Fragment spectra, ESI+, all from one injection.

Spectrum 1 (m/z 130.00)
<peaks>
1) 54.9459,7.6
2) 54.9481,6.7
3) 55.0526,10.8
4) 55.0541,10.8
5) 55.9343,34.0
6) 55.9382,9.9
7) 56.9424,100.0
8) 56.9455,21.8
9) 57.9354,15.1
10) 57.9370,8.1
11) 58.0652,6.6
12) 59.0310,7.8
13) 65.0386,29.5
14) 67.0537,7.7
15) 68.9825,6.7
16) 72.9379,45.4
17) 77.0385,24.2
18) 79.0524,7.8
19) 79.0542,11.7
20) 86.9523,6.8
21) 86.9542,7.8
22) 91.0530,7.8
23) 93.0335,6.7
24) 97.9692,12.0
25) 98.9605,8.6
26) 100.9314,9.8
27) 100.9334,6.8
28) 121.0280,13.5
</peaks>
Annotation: Unassigned. RT 17.2 min.

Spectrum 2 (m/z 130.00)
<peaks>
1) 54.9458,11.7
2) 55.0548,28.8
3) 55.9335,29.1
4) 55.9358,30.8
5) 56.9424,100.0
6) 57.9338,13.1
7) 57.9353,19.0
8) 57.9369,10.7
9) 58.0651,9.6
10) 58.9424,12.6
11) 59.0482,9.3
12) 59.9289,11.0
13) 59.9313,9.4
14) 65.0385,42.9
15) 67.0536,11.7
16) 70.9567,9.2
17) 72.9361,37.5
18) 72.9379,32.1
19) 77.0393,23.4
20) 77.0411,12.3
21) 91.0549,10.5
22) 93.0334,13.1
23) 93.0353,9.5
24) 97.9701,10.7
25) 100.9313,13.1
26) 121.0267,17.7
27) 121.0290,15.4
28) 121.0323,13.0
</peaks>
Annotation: Not annotated. RT 17.2 min.

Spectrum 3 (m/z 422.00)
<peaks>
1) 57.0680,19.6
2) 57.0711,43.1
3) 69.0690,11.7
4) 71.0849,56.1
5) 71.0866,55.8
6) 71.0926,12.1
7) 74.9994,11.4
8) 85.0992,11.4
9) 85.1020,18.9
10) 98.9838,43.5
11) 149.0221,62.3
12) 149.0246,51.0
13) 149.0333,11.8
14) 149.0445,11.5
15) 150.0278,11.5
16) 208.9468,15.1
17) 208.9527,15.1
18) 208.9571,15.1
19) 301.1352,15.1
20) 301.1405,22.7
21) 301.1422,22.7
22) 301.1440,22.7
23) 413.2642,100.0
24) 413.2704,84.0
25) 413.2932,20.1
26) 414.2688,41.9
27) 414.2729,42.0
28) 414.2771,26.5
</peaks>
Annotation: Low-mass fragments fit 149.0445 C5H9O5+. RT 17.2 min.

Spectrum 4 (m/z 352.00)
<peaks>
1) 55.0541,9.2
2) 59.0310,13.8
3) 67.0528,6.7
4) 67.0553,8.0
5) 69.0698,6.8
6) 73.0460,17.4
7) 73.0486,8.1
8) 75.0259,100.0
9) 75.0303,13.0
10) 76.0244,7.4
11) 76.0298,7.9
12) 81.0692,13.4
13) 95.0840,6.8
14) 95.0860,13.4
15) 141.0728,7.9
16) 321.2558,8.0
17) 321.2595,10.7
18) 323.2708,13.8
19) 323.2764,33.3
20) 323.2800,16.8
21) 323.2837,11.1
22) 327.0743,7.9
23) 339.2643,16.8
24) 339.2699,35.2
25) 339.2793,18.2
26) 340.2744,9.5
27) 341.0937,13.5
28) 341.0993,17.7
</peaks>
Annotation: Low-mass fragments fit 95.0860 C7H11+, 69.0698 C5H9+, 55.0541 C4H7+. RT 17.2 min.

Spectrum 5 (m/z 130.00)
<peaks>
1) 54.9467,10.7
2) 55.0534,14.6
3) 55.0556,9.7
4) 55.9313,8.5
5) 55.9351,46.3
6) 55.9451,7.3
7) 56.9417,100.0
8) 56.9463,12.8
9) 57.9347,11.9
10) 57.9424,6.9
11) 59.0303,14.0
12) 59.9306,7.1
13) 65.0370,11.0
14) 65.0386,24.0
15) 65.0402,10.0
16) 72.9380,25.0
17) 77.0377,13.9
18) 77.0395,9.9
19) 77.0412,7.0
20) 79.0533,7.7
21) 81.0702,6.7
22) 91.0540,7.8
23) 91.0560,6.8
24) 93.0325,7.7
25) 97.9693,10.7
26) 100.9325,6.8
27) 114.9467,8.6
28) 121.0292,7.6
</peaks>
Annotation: Not annotated. RT 17.2 min.

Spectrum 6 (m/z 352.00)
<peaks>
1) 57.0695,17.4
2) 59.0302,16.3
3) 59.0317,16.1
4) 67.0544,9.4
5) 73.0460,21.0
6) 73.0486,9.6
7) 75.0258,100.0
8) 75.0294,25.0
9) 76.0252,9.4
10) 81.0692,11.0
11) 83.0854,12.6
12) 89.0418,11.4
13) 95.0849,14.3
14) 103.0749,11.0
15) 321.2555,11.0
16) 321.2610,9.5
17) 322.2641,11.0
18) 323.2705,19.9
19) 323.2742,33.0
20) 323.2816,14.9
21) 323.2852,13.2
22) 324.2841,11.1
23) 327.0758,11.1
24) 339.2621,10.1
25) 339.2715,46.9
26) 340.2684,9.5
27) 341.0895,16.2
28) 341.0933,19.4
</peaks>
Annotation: Low-mass fragments fit 83.0854 C6H11+, 67.0544 C5H7+, 57.0695 C4H9+. RT 17.2 min.

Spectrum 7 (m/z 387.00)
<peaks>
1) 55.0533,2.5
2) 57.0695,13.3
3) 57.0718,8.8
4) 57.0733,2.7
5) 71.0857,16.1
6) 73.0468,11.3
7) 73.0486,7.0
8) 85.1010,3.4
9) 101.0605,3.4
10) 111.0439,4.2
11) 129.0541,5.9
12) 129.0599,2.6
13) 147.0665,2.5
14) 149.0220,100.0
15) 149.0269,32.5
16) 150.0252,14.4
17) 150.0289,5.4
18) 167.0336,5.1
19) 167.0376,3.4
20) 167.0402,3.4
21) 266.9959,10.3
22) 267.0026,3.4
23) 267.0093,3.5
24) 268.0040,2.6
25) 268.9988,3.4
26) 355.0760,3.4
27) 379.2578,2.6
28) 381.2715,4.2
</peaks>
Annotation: Low-mass fragments fit 71.0857 C5H11+, 57.0695 C4H9+. RT 17.2 min.

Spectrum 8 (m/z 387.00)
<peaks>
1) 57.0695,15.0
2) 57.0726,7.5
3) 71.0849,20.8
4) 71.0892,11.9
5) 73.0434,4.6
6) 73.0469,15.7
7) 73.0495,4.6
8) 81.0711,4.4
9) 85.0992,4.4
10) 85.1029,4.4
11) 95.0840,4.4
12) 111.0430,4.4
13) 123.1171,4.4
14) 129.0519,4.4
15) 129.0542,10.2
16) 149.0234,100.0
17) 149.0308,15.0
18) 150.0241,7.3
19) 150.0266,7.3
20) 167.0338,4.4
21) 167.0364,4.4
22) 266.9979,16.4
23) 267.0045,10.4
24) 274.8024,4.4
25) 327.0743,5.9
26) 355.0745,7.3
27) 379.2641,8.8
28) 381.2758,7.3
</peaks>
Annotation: Low-mass fragments fit 129.0542 C6H9O3+, 57.0695 C4H9+. RT 17.2 min.

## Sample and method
Method: in-house method, reversed-phase LC-HRMS
Run type: blank
Tags: Network
